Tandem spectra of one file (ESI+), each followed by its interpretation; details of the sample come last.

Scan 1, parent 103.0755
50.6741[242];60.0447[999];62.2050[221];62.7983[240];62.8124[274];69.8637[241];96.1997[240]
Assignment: Composition C5H11O2+; not identified further. A better scan would help confirm this. Much of the strong signal is not assigned to this ion. Eluted at 54 s. Collision energy 35.

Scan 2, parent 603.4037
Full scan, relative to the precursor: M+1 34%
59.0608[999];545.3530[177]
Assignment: Formula candidates: C31H59N2O7S+, score 0.08. Eluted at 54 s. Collision energy 35.

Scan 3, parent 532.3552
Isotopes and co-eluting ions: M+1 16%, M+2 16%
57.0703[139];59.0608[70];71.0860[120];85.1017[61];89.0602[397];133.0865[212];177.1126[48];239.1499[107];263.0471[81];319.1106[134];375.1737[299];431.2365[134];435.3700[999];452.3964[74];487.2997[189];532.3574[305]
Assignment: [M+NH4]+ of C24H50O9S; a weak lead is CCCCCCCCCCCCCCOCCOCCOCCOCCOCCOS(=O)(=O)O or something close to it. Confidence 0.68. Eluted at 55 s. Collision energy 35.
Assigned peaks: 532.3574 C24H54NO9S+ (precursor); 435.3700 C24H51O6+; 239.1499 C10H23O6+; 177.1126 C8H17O4+; 133.0865 C6H13O3+; 89.0602 C4H9O2+; 85.1017 C6H13+; 71.0860 C5H11+; 57.0703 C4H9+
Possible structures for C24H50O9S [M+NH4]+ (probability): CCCCCCCCCCCCCCOCCOCCOCCOCCOCCOS(=O)(=O)O (0.68); none of these (0.32)

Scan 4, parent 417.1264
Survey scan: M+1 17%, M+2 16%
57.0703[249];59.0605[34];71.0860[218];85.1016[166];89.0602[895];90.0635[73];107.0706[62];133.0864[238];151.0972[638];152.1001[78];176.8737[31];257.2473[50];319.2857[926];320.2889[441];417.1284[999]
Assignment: Unknown. Eluted at 55 s. Collision energy 35.

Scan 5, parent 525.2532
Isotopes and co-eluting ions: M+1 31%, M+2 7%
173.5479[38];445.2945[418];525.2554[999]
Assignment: Composition C29H43KO4P+; not identified further. Another ion of the same compound would help confirm this. Eluted at 55 s. Collision energy 35.

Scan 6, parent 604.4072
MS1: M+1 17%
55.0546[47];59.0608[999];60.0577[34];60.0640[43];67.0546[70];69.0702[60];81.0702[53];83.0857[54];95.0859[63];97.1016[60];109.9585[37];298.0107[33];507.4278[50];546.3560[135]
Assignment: Best ion formula, uncertain: C31H58NO10+. The call may need more than this one scan. Much of the strong signal is not assigned to this ion. Eluted at 55 s. Collision energy 35.

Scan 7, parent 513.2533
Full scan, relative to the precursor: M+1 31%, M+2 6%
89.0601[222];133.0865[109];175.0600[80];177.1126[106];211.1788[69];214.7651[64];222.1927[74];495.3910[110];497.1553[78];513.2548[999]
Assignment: Composition C28H43KO4P+; not identified further. Another ion of the same compound would help confirm this. Eluted at 55 s. Collision energy 35.

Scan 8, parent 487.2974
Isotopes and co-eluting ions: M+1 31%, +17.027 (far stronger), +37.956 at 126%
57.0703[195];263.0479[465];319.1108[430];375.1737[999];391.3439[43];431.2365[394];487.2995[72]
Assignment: [M+H]+ of C29H43O4P; best candidate, uncertain: CC(C)(C)c1cc2c(c(C(C)(C)C)c1)OP(=O)(O)Oc1c(cc(C(C)(C)C)cc1C(C)(C)C)C2. Likely class: Organic phosphoric acids and derivatives. Confidence 0.54. Eluted at 56 s. Collision energy 35.
Assigned peaks: 487.2995 C29H44O4P+ (precursor); 431.2365 C25H36O4P+; 375.1737 C21H28O4P+; 319.1108 C17H20O4P+; 263.0479 C13H12O4P+; 57.0703 C4H9+
Possible structures for C29H43O4P [M+H]+ (probability): CC(C)(C)c1cc2c(c(C(C)(C)C)c1)OP(=O)(O)Oc1c(cc(C(C)(C)C)cc1C(C)(C)C)C2 (0.54); CC(C)(C)c1ccc2c(C(C)(C)C)c1Cc1c(C(C)(C)C)ccc(c1C(C)(C)C)OP(=O)(O)O2 (0.04); COP1(=O)Oc2c(cc(C(C)(C)C)cc2C(C)(C)C)-c2cc(C(C)(C)C)cc(C(C)(C)C)c2O1 (0.04); CC(C)(C)c1cc2c(c(C(C)(C)C)c1)Cc1c(cc(C(C)(C)C)cc1C(C)(C)C)OP(=O)(O)O2 (0.04); none of these (0.34)

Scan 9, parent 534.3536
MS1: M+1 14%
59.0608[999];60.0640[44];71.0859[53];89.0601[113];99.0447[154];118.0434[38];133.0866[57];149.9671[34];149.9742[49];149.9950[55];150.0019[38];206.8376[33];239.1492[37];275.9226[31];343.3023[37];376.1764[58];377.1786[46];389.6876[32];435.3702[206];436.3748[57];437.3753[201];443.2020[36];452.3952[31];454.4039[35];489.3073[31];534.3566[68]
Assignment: No annotation. Eluted at 56 s. Collision energy 35.

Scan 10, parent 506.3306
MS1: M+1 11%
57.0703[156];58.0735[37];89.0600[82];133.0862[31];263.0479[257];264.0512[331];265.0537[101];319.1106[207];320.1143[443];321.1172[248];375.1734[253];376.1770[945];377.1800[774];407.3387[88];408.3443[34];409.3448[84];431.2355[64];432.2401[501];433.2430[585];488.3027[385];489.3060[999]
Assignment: Best ion formula, uncertain: C29H47NO4P+. What was isolated is the M+2 isotope of that ion. Eluted at 56 s. Collision energy 35.

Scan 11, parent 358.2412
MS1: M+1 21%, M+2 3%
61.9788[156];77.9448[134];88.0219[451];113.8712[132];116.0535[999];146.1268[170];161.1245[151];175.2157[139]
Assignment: Formula candidates: C19H36NO3S+, score 0.47. Eluted at 56 s. Collision energy 35.

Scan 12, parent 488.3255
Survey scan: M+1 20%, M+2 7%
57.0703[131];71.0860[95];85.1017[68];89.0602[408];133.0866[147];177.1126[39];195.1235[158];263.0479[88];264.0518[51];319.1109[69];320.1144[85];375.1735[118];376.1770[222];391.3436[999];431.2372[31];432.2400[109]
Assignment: [M+NH4]+ of C22H46O8S; probably CCCCCCCCCCCCCCOCCOCCOCCOCCOS(=O)(=O)O or a near isomer. Confidence 0.73. Eluted at 56 s. Collision energy 35.
Assigned peaks: 391.3436 C22H47O5+; 195.1235 C8H19O5+; 133.0866 C6H13O3+; 89.0602 C4H9O2+; 85.1017 C6H13+; 71.0860 C5H11+; 57.0703 C4H9+
Possible structures for C22H46O8S [M+NH4]+ (probability): CCCCCCCCCCCCCCOCCOCCOCCOCCOS(=O)(=O)O (0.73); none of these (0.27)

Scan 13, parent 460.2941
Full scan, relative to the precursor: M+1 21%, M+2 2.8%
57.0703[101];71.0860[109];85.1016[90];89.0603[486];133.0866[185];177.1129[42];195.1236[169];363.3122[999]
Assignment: [M+NH4]+ of C20H42O8S; probably CCCCCCCCCCCCOCCOCCOCCOCCOS(=O)(=O)O or a near isomer. Likely class: Organic sulfuric acids and derivatives. Confidence 0.75. Eluted at 56 s. Collision energy 35.
Assigned peaks: 363.3122 C20H43O5+; 195.1236 C8H19O5+; 177.1129 C8H17O4+; 133.0866 C6H13O3+; 89.0603 C4H9O2+; 85.1016 C6H13+; 71.0860 C5H11+; 57.0703 C4H9+
Possible structures for C20H42O8S [M+NH4]+ (probability): CCCCCCCCCCCCOCCOCCOCCOCCOS(=O)(=O)O (0.75); none of these (0.25)

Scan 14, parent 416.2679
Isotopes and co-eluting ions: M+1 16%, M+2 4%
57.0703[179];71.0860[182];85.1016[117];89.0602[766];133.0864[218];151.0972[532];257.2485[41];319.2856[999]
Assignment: [M+NH4]+ of C18H38O7S; a weak lead is 2-[2-(2-dodecoxyethoxy)ethoxy]ethyl hydrogen sulfate, CCCCCCCCCCCCOCCOCCOCCOS(=O)(=O)O or something close to it. Likely class: Organic sulfuric acids and derivatives. Confidence 0.68. Eluted at 56 s. Collision energy 35.
Assigned peaks: 319.2856 C18H39O4+; 257.2485 C16H33O2+; 151.0972 C6H15O4+; 133.0864 C6H13O3+; 89.0602 C4H9O2+; 85.1016 C6H13+; 71.0860 C5H11+; 57.0703 C4H9+
Possible structures for C18H38O7S [M+NH4]+ (probability): 2-[2-(2-dodecoxyethoxy)ethoxy]ethyl hydrogen sulfate, CCCCCCCCCCCCOCCOCCOCCOS(=O)(=O)O (0.68); none of these (0.32)

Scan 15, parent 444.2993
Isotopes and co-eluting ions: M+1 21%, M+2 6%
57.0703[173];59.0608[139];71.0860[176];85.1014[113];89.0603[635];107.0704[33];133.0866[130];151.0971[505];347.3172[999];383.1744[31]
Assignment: [M+NH4]+ of C20H42O7S; probably 2-[2-(2-tetradecoxyethoxy)ethoxy]ethyl hydrogen sulfate, CCCCCCCCCCCCCCOCCOCCOCCOS(=O)(=O)O or a near isomer. Likely class: Organic sulfuric acids and derivatives. Confidence 0.72. Eluted at 57 s. Collision energy 35.
Assigned peaks: 347.3172 C20H43O4+; 151.0971 C6H15O4+; 133.0866 C6H13O3+; 89.0603 C4H9O2+; 85.1014 C6H13+; 71.0860 C5H11+; 57.0703 C4H9+
Possible structures for C20H42O7S [M+NH4]+ (probability): 2-[2-(2-tetradecoxyethoxy)ethoxy]ethyl hydrogen sulfate, CCCCCCCCCCCCCCOCCOCCOCCOS(=O)(=O)O (0.72); none of these (0.28)

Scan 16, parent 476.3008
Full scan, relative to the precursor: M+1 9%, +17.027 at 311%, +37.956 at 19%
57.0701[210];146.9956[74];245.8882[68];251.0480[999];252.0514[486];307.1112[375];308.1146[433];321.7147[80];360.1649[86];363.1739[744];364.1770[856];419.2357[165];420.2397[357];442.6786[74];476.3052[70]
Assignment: [M+H]+ of C28H43O4P; best candidate, uncertain: bis(2,4-ditert-butylphenyl) hydrogen phosphate, CC(C)(C)c1ccc(OP(=O)(O)Oc2ccc(C(C)(C)C)cc2C(C)(C)C)c(C(C)(C)C)c1. Likely class: Organic phosphoric acids and derivatives. What was isolated is the M+1 isotope of that ion. Confidence 0.54. Eluted at 57 s. Collision energy 35.

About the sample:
Source: Vibrio cholerae
Mass spectrometer: Thermo Fusion Orbitrap
This injection: material: bacterial cells; method: hilic pos; strain: N16961 background; factor: mutanat; sample source: Bacterial origin
Project: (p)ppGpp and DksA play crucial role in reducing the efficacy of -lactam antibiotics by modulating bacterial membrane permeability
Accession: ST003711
